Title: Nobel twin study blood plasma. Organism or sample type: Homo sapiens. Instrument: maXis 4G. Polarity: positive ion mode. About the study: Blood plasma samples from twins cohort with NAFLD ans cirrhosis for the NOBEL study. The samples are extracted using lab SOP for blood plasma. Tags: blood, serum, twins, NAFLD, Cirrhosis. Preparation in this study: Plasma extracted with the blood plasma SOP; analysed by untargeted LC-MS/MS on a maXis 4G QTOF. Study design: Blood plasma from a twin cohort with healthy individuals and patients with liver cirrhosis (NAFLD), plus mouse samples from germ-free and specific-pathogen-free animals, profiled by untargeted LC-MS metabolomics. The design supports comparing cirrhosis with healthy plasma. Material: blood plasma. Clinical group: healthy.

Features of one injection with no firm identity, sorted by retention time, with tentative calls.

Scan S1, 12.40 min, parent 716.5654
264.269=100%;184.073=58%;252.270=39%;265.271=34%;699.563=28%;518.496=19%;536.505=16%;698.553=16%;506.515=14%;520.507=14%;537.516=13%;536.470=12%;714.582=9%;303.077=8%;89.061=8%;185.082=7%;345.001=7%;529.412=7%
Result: Losses from the precursor: C6H12O6 to 536.505. Low-mass fragments fit 89.061 C4H9O2+.

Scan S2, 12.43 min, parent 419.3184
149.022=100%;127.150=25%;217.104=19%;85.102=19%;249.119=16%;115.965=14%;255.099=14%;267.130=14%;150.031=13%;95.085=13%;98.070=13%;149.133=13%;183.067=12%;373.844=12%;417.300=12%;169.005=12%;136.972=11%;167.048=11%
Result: The ion is C26H43O4+. This scan alone may not settle the call.

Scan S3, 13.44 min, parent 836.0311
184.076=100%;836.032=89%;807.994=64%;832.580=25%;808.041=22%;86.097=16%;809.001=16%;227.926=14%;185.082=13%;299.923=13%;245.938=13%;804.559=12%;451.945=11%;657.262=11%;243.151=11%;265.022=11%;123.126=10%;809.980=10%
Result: Losses from the precursor: CO to 808.041. Low-mass fragments fit 86.097 C5H12N+.

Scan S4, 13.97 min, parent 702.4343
645.369=100% "C32H56NO10P+•";646.370=45%;184.073=39% "C9H12O4+•";190.902=11%;698.412=10%;699.436=8%;579.980=7%;648.395=7%;699.413=7%;647.369=6%;299.068=5% "C13H16O6P+";664.089=5%;326.983=4%
Result: Tentatively the lipid PS 30:3 (C36H64NO10P, [M+H]+). (p = 0.58)

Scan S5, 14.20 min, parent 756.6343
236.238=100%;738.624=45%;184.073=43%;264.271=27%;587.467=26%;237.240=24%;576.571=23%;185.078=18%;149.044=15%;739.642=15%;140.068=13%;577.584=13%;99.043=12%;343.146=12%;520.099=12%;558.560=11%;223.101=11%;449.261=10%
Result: Losses from the precursor: H2O to 738.624, C6H12O6 to 576.571.

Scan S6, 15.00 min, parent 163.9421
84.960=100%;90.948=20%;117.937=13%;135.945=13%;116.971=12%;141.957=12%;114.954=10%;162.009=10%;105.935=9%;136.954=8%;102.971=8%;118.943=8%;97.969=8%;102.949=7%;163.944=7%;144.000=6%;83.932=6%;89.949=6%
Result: Likely inorganic or metal-containing ion. (p = 0.65)
